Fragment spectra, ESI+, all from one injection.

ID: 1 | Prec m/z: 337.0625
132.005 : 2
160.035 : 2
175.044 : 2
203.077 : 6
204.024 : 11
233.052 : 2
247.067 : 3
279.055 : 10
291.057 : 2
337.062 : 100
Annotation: Best ion formula, uncertain: C10H9N8O6+. This scan alone may not settle the call. Retention time: 0.3 min.

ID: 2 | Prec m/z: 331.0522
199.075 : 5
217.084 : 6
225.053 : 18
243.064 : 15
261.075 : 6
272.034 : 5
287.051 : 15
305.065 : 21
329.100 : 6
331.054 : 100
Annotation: No formula scored well. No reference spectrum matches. Retention time: 0.3 min.

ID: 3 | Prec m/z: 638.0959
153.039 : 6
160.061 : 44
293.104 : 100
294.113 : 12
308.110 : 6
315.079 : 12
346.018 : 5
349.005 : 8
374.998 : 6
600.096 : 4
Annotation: Tentative formulas, best first: C26H24NO18+ (score 0.10, explains 100%). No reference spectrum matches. Retention time: 0.4 min.

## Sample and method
Sample origin: Homo sapiens
Instrument: maXis
Dataset: DrugMetabolism
Accession: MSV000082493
